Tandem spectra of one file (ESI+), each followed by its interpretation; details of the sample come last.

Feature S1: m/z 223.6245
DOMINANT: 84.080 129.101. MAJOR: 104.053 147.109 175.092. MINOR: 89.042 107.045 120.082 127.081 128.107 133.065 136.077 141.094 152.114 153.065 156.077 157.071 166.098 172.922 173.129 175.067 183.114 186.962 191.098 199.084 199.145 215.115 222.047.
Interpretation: No confident formula. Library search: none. Retention 34 s.

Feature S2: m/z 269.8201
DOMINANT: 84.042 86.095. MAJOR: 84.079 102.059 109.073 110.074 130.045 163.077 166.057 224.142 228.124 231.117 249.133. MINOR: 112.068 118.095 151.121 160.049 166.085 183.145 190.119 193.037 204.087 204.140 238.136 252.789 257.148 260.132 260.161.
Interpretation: No confident formula. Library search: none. Retention 35 s.

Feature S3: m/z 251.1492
DOMINANT: 251.150 [C12H19N4O2+ precursor]. MAJOR: 110.070 [C5H8N3+ (loss of C7H11NO2)]. MINOR: 82.050 86.094 111.072 120.080 [C8H10N+ (loss of C4H9N3O2)] 166.064 178.133 [C10H16N3+ (loss of C2H3NO2)] 223.153 [C11H19N4O+ (loss of CO)] 234.123 [C12H16N3O2+ (loss of NH3)]. TRACE: 81.044 [C4H5N2+ (loss of C8H14N2O2)] 95.056 101.069 121.038 [C6H5N2O+ (loss of C6H14N2O)] 122.067 140.079 144.101 [C7H14NO2+ (loss of C5H5N3)] 148.089 155.113 156.072 200.144 205.141 219.765 224.163 225.167 227.113 233.108 244.164.
Interpretation: Best ion formula, uncertain: C12H19N4O2+. Likely class: Carboxylic acids and derivatives. Confidence 0.62. Retention 36 s.

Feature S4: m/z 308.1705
DOMINANT: 195.112 [C10H15N2O2+ (loss of C4H7N3O)] 308.170 [C14H22N5O3+ precursor]. MAJOR: 125.069 167.115. MINOR: 86.092 196.116 291.146 [C14H19N4O3+ (loss of NH3)]. TRACE: 76.038 84.083 98.061 99.082 122.097 126.073 129.101 131.082 132.083 132.941 146.093 154.071 154.092 203.117 226.162 239.110 244.167 247.082 287.146 293.164 306.181.
Interpretation: C14H22N5O3+; most likely C14H21N5O3 as [M+H]+. No structure assigned. Confidence 0.78. Retention 36 s.

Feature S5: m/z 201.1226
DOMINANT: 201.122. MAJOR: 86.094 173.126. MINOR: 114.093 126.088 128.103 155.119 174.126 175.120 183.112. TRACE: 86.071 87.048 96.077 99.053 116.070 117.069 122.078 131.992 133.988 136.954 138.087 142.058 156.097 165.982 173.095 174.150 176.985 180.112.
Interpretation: C9H17N2O3+; most likely C9H16N2O3 as [M+H]+. No structure assigned. Retention 40 s.

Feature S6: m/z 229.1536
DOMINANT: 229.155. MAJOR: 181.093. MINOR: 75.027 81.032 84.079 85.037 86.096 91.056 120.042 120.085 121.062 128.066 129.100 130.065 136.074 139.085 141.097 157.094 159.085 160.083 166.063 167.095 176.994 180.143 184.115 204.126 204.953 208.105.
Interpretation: Best ion formula, uncertain: C11H21N2O3+. This scan alone may not settle the call. Retention 40 s.

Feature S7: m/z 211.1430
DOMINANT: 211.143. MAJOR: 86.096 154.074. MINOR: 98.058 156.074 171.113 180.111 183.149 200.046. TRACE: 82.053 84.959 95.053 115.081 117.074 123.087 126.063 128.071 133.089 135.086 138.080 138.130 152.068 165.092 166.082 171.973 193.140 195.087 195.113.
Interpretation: Best ion formula, uncertain: C11H19N2O2+. Retention 41 s.

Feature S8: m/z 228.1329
DOMINANT: 211.107 [C10H15N2O3+ (loss of NH3)]. MAJOR: 113.105 141.101 [C7H13N2O+ (loss of C3H5NO2)]. MINOR: 85.039 [C3H5N2O+ (loss of C7H13NO2)] 169.096 [C8H13N2O2+ (loss of C2H5NO)] 212.109. TRACE: 80.047 81.031 84.081 86.097 88.065 96.080 113.031 118.963 120.083 124.074 126.024 126.038 126.052 126.077 138.049 142.102 167.083 169.047 181.096 201.011 211.141 214.107.
Interpretation: C10H18N3O3+; most likely C10H17N3O3 as [M+H]+. No structure assigned. Likely class: Carboxylic acids and derivatives. Confidence 0.88. Retention 42 s.
Possible structures for C10H17N3O3 [M+H]+ (probability): 0.39 Cordycedipeptide A, CCC(C)C1NC(=O)C(CC(N)=O)NC1=O | 0.20 CC(C)CC1NC(=O)C(CC(N)=O)NC1=O | 0.41 none of these

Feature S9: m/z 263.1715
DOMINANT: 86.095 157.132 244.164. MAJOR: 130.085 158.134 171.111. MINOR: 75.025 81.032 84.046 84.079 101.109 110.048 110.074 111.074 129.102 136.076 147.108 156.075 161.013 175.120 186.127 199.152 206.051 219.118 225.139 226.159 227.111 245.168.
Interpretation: Fragments with one fitting formula: 86.095 C5H12N+, 84.079 C5H10N+. Possible markers: 86.095 (leucine or isoleucine immonium). No confident formula. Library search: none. Retention 42 s.

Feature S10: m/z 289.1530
DOMINANT: 105.069 [C8H9+ (loss of C8H12N2O3)] 289.155 [C16H21N2O3+ precursor]. MAJOR: 86.095 [C5H12N+]. TRACE: 84.079 [C5H10N+] 85.087 91.047 100.071 110.067 115.087 127.038 [C6H7O3+ (loss of C10H14N2)] 130.062 130.089 148.069 161.107 174.126 180.107 185.168 186.173 189.084 189.118 199.126 209.153 213.158 225.137 243.149 247.089 256.167 264.161.
Interpretation: Best ion formula, uncertain: C16H21N2O3+. This scan alone may not settle the call. Confidence 0.73. Retention 42 s.

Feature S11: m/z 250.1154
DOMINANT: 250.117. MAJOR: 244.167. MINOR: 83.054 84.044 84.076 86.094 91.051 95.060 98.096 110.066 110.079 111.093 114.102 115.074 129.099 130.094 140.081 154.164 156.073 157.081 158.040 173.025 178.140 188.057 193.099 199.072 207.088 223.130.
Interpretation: The ion is C10H17N3NaO3+. Another ion of the same compound would help confirm this. Retention 43 s.

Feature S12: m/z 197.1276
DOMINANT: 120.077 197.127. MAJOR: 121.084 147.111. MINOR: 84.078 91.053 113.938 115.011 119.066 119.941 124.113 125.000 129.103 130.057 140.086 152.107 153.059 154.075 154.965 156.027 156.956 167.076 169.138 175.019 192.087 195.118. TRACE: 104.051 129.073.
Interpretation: The ion is C10H17N2O2+. This scan alone may not settle the call. Retention 46 s.

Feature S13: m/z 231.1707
DOMINANT: 86.095 [C5H12N+ (loss of C6H11NO3)]. MAJOR: 110.070. MINOR: 81.035 [C5H5O+ (loss of C6H18N2O2)] 82.051 84.076 86.059 [C4H8NO+ (loss of C7H15NO2)] 112.074 [C6H10NO+ (loss of C5H13NO2)] 113.068 116.052 117.044 120.072 147.110 152.106 [C9H14NO+ (loss of C2H9NO2)] 155.069 157.026 157.114 163.009 166.000 171.085 198.047 198.113 226.132. TRACE: 105.069 118.061 121.065 137.961 147.081 207.088.
Interpretation: C11H23N2O3+; most likely C11H22N2O3 as [M+H]+. No structure assigned. Likely class: Carboxylic acids and derivatives. Confidence 0.74. Retention 46 s.

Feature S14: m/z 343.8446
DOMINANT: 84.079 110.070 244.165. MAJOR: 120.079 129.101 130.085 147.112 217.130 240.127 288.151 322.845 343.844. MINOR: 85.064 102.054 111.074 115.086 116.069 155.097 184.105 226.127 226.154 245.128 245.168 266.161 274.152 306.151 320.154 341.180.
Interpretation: Fragments with one fitting formula: 116.069 C5H10NO2+, 115.086 C5H11N2O+, 102.054 C4H8NO2+, 84.079 C5H10N+. Possible markers: 84.079 (lysine or pipecolate immonium). No confident formula. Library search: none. Retention 47 s.

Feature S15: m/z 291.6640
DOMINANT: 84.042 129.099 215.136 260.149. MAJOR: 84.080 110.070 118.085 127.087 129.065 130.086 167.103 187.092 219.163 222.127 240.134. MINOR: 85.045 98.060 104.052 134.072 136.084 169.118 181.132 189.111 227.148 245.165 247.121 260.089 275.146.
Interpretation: Fragments with one fitting formula: 84.080 C5H10N+. Possible markers: 84.080 (lysine or pipecolate immonium). No confident formula. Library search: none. Retention 48 s.

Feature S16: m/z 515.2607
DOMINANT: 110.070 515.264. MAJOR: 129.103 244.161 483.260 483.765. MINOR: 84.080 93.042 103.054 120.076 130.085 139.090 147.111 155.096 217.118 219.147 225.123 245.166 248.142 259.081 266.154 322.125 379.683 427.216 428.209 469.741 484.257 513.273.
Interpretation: Fragments with one fitting formula: 147.111 C6H15N2O2+, 84.080 C5H10N+. Possible markers: 84.080 (lysine or pipecolate immonium). No confident formula. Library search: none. Retention 48 s.

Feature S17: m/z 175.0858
DOMINANT: 118.064 [C8H8N+ (loss of C2H3NO)]. MAJOR: 130.064 [C9H8N+ (loss of CH3NO)] 157.076 [C10H9N2+ (loss of H2O)] 158.058. MINOR: 86.974 98.048 98.098 98.978 99.004 103.051 104.046 109.075 [C6H9N2+ (loss of C4H2O)] 113.031 119.069 133.930 134.006 141.107 151.930 158.005 158.966 159.083 163.062 168.089 168.995.
Interpretation: C10H11N2O+; most likely C10H10N2O as [M+H]+. No structure assigned. This scan alone may not settle the call. Confidence 0.93. Retention 50 s.
Possible structures for C10H10N2O [M+H]+ (probability): 0.30 2-amino-1-(1H-indol-3-yl)ethanone, NCC(=O)c1c[nH]c2ccccc12 | 0.70 none of these

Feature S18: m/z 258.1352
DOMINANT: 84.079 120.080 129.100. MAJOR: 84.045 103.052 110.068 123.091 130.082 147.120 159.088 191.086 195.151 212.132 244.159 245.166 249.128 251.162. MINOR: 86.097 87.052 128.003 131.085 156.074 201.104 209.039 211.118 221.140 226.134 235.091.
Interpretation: Fragments with one fitting formula: 86.097 C5H12N+, 84.045 C4H6NO+. Possible markers: 84.045 (glutamate or glutamine fragment). No confident formula. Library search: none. Retention 50 s.

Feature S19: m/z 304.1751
DOMINANT: 304.175 [C15H22N5O2+ precursor]. MAJOR: 217.132 [C13H17N2O+ (loss of C2H5N3O)] 245.127 [C14H17N2O2+ (loss of CH5N3)]. MINOR: 91.052 98.058 120.079 172.112 [C12H14N+ (loss of C3H8N4O2)] 175.087 [C10H11N2O+ (loss of C5H11N3O)] 200.108 [C13H14NO+ (loss of C2H8N4O)]. TRACE: 92.055 112.087 115.087 [C5H11N2O+ (loss of C10H11N3O)] 125.069 129.067 144.079 147.092 152.076 170.092 172.079 187.107 201.105 218.129 [C12H16N3O+ (loss of C3H6N2O)] 244.142 [C14H18N3O+ (loss of CH4N2O)] 246.130 256.171 262.151 287.149 [C15H19N4O2+ (loss of NH3)] 288.152.
Interpretation: [M+H]+ of C15H21N5O2; probably N=C(N)NCCCC1NC(=O)C(Cc2ccccc2)NC1=O or a near isomer. Likely class: Carboxylic acids and derivatives. Confidence 0.77. Retention 52 s.
Possible structures for C15H21N5O2 [M+H]+ (probability): 0.77 N=C(N)NCCCC1NC(=O)C(Cc2ccccc2)NC1=O | 0.23 none of these

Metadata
Organism or sample type: Escherichia coli
Acquired on: maXis 4G
Medium: tryptic soy broth
Material: culture supernatant
Extract: solid-phase extraction, methanol eluate
Data set: AMG Bloom Attack
Repository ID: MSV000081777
